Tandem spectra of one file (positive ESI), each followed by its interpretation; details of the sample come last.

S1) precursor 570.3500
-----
mz 70.0662 intens 6
mz 86.0965 intens 14 <C5H12N+>
mz 102.0553 intens 3
mz 120.0804 intens 4
mz 132.1031 intens 2
mz 136.0751 intens 8 <C8H10NO+>
mz 159.0912 intens 3
mz 169.1386 intens 2
mz 173.1298 intens 5
mz 183.1495 intens 5 <C10H19N2O+>
mz 187.0845 intens 3
mz 192.1045 intens 2
mz 197.1269 intens 4
mz 199.1043 intens 3
mz 201.1257 intens 4
mz 211.1445 intens 3
mz 215.1389 intens 100 <C10H19N2O3+>
mz 216.1430 intens 11
mz 217.1452 intens 3
mz 229.1538 intens 48 <C11H21N2O3+>
mz 230.1561 intens 4
mz 235.1173 intens 3
mz 237.1240 intens 2
mz 243.1323 intens 40 <C9H17N5O3+•>
mz 244.1372 intens 7
mz 249.1625 intens 6
mz 265.1191 intens 3
mz 266.1448 intens 2
mz 272.1770 intens 2
mz 281.1309 intens 2
mz 286.1349 intens 2
mz 328.2231 intens 6 <C16H30N3O4+>
mz 329.2285 intens 2
mz 342.2025 intens 2
mz 356.2194 intens 2
mz 533.2373 intens 2
-----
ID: Likely formula C27H47N5O8 ([M+H]+, ion C27H48N5O8+). Estimated probability 0.76. RT = 239 s

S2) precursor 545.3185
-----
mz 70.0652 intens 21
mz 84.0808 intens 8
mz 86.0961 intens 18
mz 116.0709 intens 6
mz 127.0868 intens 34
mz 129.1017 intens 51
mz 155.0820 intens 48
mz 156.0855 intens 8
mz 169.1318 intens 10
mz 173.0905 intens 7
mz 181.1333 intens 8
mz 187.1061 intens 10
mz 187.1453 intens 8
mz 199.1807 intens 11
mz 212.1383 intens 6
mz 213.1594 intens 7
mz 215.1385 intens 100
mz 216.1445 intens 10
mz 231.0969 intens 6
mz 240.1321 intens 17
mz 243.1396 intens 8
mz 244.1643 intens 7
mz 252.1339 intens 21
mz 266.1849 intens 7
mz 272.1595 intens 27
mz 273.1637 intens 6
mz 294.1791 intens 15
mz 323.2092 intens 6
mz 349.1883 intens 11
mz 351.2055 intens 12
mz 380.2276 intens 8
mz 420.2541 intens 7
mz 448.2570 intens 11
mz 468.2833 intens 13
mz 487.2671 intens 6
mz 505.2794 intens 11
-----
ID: Fragments with one fitting formula: 155.0820 C7H11N2O2+, 127.0868 C6H11N2O+, 116.0709 C5H10NO2+, 86.0961 C5H12N+, 84.0808 C5H10N+, 70.0652 C4H8N+. RT = 211 s

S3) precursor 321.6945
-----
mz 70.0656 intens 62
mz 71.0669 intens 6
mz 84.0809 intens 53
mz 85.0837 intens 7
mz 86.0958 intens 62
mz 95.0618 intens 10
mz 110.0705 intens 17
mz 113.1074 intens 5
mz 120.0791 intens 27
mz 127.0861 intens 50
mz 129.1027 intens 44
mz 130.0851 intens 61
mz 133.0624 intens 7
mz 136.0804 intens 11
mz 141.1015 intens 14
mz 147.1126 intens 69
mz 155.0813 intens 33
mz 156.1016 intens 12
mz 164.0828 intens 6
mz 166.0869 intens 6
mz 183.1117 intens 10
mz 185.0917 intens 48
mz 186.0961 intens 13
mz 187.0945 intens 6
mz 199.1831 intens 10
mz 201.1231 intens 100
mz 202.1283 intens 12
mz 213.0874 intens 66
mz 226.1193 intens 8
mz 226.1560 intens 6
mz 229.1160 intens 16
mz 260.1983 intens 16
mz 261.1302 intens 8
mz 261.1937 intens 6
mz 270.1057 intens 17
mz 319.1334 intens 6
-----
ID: Fragments with one fitting formula: 113.1074 C6H13N2+, 84.0809 C5H10N+, 70.0656 C4H8N+. RT = 190 s

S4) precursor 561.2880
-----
mz 70.0656 intens 12 <C4H8N+>
mz 72.0792 intens 13
mz 101.0711 intens 26 <C4H9N2O+>
mz 115.0872 intens 13 <C5H11N2O+>
mz 131.0819 intens 20 <C5H11N2O2+>
mz 145.0593 intens 20
mz 157.0964 intens 31 <C7H13N2O2+>
mz 159.0772 intens 27 <C6H11N2O3+>
mz 159.1136 intens 24 <C7H15N2O2+>
mz 162.0874 intens 16 <C5H12N3O3+>
mz 167.0820 intens 98 <C8H11N2O2+>
mz 169.0982 intens 18
mz 171.0775 intens 10
mz 173.0934 intens 15
mz 185.0915 intens 87 <C8H13N2O3+>
mz 186.0882 intens 22 <C7H12N3O3+>
mz 187.1076 intens 36 <C8H15N2O3+>
mz 213.0986 intens 12 <C8H13N4O3+>
mz 215.1405 intens 100
mz 216.1421 intens 10
mz 219.1324 intens 25
mz 238.1548 intens 26 <C12H20N3O2+>
mz 256.1649 intens 19 <C12H22N3O3+>
mz 266.1520 intens 50
mz 267.1516 intens 12
mz 273.1187 intens 63
mz 284.1584 intens 29
mz 286.1783 intens 21
mz 325.1486 intens 30 <C13H25O9+>
mz 326.1447 intens 11 <C12H24NO9+>
mz 343.1578 intens 10 <C9H23N6O8+>
mz 344.1553 intens 26
mz 403.2188 intens 96 <C17H31N4O7+>
mz 404.2279 intens 27
mz 405.2263 intens 10
mz 424.2203 intens 15
-----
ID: Likely formula C23H40N6O10 ([M+H]+, ion C23H41N6O10+). Estimated probability 0.95. RT = 179 s

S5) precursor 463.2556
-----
mz 70.0657 intens 19 <C4H8N+>
mz 84.0458 intens 7
mz 86.0956 intens 18 <C5H12N+>
mz 120.0810 intens 59 <C8H10N+>
mz 121.0848 intens 9
mz 129.0657 intens 7 <C5H9N2O2+>
mz 129.1014 intens 13 <C6H13N2O+>
mz 136.0755 intens 21 <C8H10NO+>
mz 157.0972 intens 8 <C7H13N2O2+>
mz 159.1123 intens 7 <C7H15N2O2+>
mz 166.0879 intens 7
mz 169.0961 intens 6 <C8H13N2O2+>
mz 173.0885 intens 7
mz 183.1142 intens 7
mz 185.0953 intens 8 <C13H13O+>
mz 187.1075 intens 9 <C8H15N2O3+>
mz 187.1459 intens 17
mz 195.1495 intens 7 <C11H19N2O+>
mz 199.1771 intens 8
mz 200.1375 intens 7
mz 203.1019 intens 100 <C8H15N2O4+>
mz 204.1071 intens 18
mz 205.1016 intens 6 <C16H13+>
mz 211.1448 intens 6 <C11H19N2O2+>
mz 213.1233 intens 6 <C10H17N2O3+>
mz 215.1388 intens 11 <C10H19N2O3+>
mz 216.0977 intens 7 <C8H14N3O4+>
mz 218.0887 intens 7
mz 228.1357 intens 9
mz 229.1222 intens 9 <C15H17O2+>
mz 233.0935 intens 7
mz 233.1636 intens 14
mz 249.1178 intens 6
mz 313.1367 intens 7
mz 322.1443 intens 7 <C20H20NO3+>
mz 416.2177 intens 6 <C22H30N3O5+ (loss of CH5NO)>
-----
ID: Ion formula probably C23H35N4O6+. Estimated probability 0.56. RT = 204 s

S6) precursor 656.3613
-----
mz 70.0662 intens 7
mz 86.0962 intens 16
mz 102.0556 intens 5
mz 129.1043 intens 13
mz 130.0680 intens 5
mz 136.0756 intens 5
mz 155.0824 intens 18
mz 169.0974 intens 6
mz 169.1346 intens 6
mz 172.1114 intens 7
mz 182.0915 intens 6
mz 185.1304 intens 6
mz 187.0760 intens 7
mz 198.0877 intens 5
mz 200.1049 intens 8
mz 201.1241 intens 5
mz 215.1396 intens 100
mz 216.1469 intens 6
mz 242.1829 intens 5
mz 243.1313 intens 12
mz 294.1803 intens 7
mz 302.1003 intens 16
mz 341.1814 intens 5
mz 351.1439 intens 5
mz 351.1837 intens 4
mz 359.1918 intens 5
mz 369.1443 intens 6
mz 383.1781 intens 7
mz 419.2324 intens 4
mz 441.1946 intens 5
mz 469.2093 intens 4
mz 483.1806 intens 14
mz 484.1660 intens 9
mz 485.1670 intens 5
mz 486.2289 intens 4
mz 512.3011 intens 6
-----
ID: Fragments with one fitting formula: 169.0974 C8H13N2O2+, 86.0962 C5H12N+. RT = 247 s

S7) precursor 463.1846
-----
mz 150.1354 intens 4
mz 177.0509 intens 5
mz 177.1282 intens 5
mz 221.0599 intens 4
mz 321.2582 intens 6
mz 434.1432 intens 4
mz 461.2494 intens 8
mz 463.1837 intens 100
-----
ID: Ion formula probably C24H28N2NaO6+. This ion alone may not settle the call. RT = 266 s

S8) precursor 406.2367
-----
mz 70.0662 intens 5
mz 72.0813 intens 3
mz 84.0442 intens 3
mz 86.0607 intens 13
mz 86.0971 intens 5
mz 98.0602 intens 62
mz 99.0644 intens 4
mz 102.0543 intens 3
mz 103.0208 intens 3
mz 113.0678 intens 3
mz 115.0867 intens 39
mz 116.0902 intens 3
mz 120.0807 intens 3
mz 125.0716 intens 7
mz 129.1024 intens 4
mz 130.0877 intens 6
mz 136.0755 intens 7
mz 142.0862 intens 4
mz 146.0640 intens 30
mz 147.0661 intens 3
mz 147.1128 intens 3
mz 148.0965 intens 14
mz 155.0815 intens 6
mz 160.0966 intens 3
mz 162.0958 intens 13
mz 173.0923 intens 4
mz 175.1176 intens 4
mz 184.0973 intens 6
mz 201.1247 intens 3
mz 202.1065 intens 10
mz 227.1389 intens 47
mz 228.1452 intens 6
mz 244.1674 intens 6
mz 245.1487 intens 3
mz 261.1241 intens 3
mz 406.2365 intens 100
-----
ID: Fragments with one fitting formula: 173.0923 C7H13N2O3+, 155.0815 C7H11N2O2+, 148.0965 C6H14NO3+, 147.1128 C6H15N2O2+, 142.0862 C7H12NO2+, 136.0755 C8H10NO+, 129.1024 C6H13N2O+, 115.0867 C5H11N2O+, 98.0602 C5H8NO+. RT = 179 s

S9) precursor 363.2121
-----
mz 70.0662 intens 4
mz 72.0808 intens 10 <C4H10N+>
mz 82.0659 intens 5 <C5H8N+>
mz 84.0800 intens 8 <C5H10N+>
mz 86.0965 intens 6 <C5H12N+>
mz 96.0444 intens 4 <C5H6NO+>
mz 114.0557 intens 3
mz 114.0902 intens 5
mz 116.0736 intens 5
mz 120.0803 intens 34 <C8H10N+>
mz 122.0980 intens 3
mz 126.0535 intens 3
mz 129.1020 intens 7 <C6H13N2O+>
mz 130.0860 intens 5 <C6H12NO2+>
mz 131.0590 intens 3
mz 136.0752 intens 6 <C8H10NO+>
mz 150.0907 intens 55 <C9H12NO+>
mz 151.0935 intens 4
mz 152.1069 intens 23 <C9H14NO+>
mz 153.1074 intens 5
mz 164.1057 intens 6
mz 168.1020 intens 25 <C9H14NO2+>
mz 182.1164 intens 4
mz 186.1124 intens 100 <C9H16NO3+>
mz 187.1140 intens 9
mz 196.0961 intens 3
mz 200.1275 intens 13 <C10H18NO3+>
mz 204.1236 intens 11 <C9H18NO4+>
mz 210.1133 intens 5
mz 215.1382 intens 3
mz 228.1216 intens 6
mz 241.1540 intens 6 <C12H21N2O3+>
mz 263.1746 intens 4 <C15H23N2O2+>
mz 281.1881 intens 3
mz 309.1803 intens 48 <C16H25N2O4+ (loss of 3 H2O)>
mz 310.1811 intens 6
-----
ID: Likely formula C16H30N2O7 ([M+H]+, ion C16H31N2O7+). Estimated probability 0.86. RT = 187 s

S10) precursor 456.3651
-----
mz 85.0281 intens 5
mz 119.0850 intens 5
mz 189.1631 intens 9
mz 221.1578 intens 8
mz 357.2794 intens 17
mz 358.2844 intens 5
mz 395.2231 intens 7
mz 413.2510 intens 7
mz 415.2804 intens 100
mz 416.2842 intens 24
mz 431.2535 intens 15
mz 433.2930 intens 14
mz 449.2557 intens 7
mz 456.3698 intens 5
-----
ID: Fragments with one fitting formula: 119.0850 C9H11+, 85.0281 C4H5O2+. RT = 375 s

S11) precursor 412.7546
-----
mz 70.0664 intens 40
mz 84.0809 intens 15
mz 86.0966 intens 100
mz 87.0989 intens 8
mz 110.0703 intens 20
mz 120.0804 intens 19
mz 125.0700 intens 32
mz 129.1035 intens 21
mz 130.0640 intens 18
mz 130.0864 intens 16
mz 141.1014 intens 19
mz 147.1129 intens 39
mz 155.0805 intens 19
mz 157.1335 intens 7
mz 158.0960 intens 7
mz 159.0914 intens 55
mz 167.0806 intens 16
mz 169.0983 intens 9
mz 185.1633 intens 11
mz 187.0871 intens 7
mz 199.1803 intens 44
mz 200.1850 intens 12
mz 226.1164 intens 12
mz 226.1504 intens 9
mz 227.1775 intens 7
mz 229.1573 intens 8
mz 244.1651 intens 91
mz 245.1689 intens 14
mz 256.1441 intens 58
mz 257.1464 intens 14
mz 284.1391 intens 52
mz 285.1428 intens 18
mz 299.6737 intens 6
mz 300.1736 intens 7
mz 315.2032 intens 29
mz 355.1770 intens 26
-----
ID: Fragments with one fitting formula: 159.0914 C10H11N2+, 158.0960 C11H12N+, 157.1335 C8H17N2O+, 147.1129 C6H15N2O2+, 130.0864 C6H12NO2+, 120.0804 C8H10N+, 86.0966 C5H12N+, 84.0809 C5H10N+. RT = 228 s

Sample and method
Source: Acinonyx jubatus
Instrument: maXis
Health: healthy
Time: revert
Material: feces
Method: C18 positive ESI maXis
Study: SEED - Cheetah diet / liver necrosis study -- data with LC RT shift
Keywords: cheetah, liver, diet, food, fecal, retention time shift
